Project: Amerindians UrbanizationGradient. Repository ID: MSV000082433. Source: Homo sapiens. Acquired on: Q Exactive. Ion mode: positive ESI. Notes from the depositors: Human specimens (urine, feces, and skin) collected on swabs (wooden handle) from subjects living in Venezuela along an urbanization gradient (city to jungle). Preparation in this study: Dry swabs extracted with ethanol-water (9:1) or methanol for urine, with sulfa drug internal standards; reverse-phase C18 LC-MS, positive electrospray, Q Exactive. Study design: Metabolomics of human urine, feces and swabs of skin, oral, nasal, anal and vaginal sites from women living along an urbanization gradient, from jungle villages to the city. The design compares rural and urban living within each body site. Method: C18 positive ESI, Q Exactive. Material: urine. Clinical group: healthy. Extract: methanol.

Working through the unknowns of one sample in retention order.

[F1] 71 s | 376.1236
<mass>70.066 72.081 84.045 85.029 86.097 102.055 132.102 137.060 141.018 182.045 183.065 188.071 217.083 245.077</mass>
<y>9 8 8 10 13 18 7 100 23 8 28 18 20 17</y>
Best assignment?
Likely formula C15H18O10 ([M+NH4]+, ion C15H22NO10+). This scan alone may not settle the call. (p = 0.90).
Peaks:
85.029 C4H5O2+
137.060 C8H9O2+
141.018 C6H5O4+
182.045 C8H8NO4+
183.065 C9H11O4+
188.071 C11H10NO2+

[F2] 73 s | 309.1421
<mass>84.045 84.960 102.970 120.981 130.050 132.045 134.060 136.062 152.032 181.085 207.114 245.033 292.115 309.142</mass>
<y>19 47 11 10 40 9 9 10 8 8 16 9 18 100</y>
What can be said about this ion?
Likely formula C13H22N2O5 ([M+Na]+, ion C13H22N2NaO5+). (p = 0.96).
Peaks:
84.045 C4H6NO+
130.050 C5H8NO3+
132.045 C8H6NO+
134.060 C8H8NO+
152.032 C5H7NNaO3+
181.085 C8H14NaO3+
207.114 C11H15N2O2+
292.115 C13H19NNaO5+ loss of NH3
309.142 precursor

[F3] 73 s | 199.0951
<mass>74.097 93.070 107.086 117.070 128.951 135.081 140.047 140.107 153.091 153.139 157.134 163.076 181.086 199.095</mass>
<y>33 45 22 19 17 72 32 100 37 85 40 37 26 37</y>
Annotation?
Tentative composition C10H15O4+. (p = 0.73).
Peaks:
93.070 C7H9+
107.086 C8H11+ loss of C2H4O4
117.070 C9H9+ loss of CH6O4
135.081 C9H11O+ loss of CH2O2 + H2O
140.047 C7H8O3+•
153.091 C9H13O2+ loss of CH2O2
163.076 C10H11O2+ loss of 2 H2O
181.086 C10H13O3+ loss of H2O
199.095 precursor

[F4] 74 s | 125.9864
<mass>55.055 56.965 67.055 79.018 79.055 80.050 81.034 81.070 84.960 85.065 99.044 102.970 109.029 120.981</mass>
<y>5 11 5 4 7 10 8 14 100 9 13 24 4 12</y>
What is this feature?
Reads as calcium adduct ion (CaC3H4NO2+). (p = 0.65)

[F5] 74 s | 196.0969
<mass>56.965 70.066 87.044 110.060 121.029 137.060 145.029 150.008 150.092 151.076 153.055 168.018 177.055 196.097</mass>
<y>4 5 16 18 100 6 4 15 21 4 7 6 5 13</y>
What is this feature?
Likely formula C10H13NO3 ([M+H]+, ion C10H14NO3+). (p = 0.87).
Peaks:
70.066 C4H8N+
87.044 C4H7O2+
110.060 C6H8NO+ loss of C4H6O2
121.029 C7H5O2+ loss of C3H9NO
137.060 C8H9O2+ loss of C2H5NO
150.092 C9H12NO+ loss of CH2O2
151.076 C9H11O2+ loss of CH3NO
153.055 C8H9O3+ loss of C2H5N
196.097 precursor

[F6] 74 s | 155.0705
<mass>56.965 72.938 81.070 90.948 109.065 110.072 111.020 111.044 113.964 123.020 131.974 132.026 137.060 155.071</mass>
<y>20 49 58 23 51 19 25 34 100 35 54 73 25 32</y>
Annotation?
Tentative composition C8H11O3+. Much of the strong signal is not assigned to this ion.

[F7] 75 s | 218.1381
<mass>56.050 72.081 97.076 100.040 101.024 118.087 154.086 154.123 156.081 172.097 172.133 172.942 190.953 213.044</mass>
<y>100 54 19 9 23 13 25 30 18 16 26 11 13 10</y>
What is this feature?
Tentative composition C10H20NO4+. (p = 0.83).
Peaks:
56.050 C3H6N+
72.081 C4H10N+
100.040 C4H6NO2+
101.024 C4H5O3+
118.087 C5H12NO2+
154.086 C8H12NO2+ loss of C2H8O2
154.123 C9H16NO+ loss of CH2O2 + H2O
172.097 C8H14NO3+ loss of C2H6O
172.133 C9H18NO2+ loss of CH2O2

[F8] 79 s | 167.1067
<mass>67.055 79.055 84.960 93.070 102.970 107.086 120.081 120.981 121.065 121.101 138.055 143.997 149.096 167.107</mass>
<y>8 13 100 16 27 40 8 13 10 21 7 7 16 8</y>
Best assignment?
Likely formula C10H14O2 ([M+H]+, ion C10H15O2+). Much of the strong signal is not assigned to this ion.

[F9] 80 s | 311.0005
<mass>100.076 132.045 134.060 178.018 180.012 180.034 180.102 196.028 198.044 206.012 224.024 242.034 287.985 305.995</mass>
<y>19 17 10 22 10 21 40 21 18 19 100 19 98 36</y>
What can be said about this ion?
Reads as calcium adduct ion (CaC10H11N2O5S+). (p = 0.53)

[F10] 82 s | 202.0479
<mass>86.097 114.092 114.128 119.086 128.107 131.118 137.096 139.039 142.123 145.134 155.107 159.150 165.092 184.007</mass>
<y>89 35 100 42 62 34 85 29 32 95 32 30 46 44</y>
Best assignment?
Tentative composition C9H9NNaO3+. Another ion of the same compound would help confirm this. Much of the strong signal is not assigned to this ion.

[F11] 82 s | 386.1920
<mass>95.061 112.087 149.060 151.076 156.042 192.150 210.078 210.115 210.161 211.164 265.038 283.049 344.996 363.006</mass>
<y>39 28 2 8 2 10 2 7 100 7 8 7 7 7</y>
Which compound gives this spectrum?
Likely formula C17H27N3O7 ([M+H]+, ion C17H28N3O7+). (p = 0.79).
Candidates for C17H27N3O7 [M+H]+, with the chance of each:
CCCCCC(=O)NCCc1cncn1C1OC(C(=O)O)C(O)C(O)C1O (in silico): 0.21
other: 0.79
Peaks:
95.061 C5H7N2+
112.087 C5H10N3+
151.076 C9H11O2+
192.150 C11H18N3+
210.161 C11H20N3O+

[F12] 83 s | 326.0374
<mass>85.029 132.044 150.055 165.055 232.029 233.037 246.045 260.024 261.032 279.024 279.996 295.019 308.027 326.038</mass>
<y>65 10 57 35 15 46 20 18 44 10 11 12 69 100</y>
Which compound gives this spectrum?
[M+H]+ of C11H11N5O3S2, probably Urothion, CSc1c(C(O)CO)sc2nc3nc(N)[nH]c(=O)c3nc12. (p = 0.75).
Candidates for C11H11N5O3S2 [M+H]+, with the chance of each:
Urothion, CSc1c(C(O)CO)sc2nc3nc(N)[nH]c(=O)c3nc12: 0.75
other: 0.25
Peaks:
85.029 C4H5O2+
132.044 C8H6NO+
150.055 C8H8NO2+
232.029 C9H6N5OS+ loss of C2H6O2S
246.045 C10H8N5OS+ loss of CH4O2S
260.024 C10H6N5O2S+ loss of CH6OS
261.032 C10H7N5O2S+•
279.024 C10H9N5OS2+•
279.996 C9H6N5O2S2+ loss of C2H6O
295.019 C10H9N5O2S2+•
308.027 C11H10N5O2S2+ loss of H2O
326.038 precursor

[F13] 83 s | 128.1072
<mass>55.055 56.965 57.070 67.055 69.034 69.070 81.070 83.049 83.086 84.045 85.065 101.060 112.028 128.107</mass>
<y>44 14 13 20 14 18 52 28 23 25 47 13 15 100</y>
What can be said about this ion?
Likely formula C7H13NO ([M+H]+, ion C7H14NO+). (p = 0.72).
Peaks:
55.055 C4H7+ loss of C3H7NO
57.070 C4H9+ loss of C3H5NO
67.055 C5H7+ loss of C2H7NO
69.034 C4H5O+ loss of C3H9N
69.070 C5H9+ loss of C2H5NO
81.070 C6H9+ loss of CH5NO
83.049 C5H7O+ loss of C2H7N
83.086 C6H11+ loss of CH3NO
84.045 C4H6NO+ loss of C3H8
85.065 C5H9O+ loss of C2H5N
128.107 precursor

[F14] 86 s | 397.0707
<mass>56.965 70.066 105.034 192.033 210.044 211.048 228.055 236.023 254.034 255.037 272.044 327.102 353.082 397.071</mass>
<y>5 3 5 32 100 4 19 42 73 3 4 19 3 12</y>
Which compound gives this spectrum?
Formula candidates: C16H17N2O8S+, score 0.37. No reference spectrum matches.

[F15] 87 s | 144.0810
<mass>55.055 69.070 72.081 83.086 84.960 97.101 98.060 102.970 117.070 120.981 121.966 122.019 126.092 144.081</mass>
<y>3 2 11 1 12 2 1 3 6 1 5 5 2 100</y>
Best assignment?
Tentative composition C10H10N+.
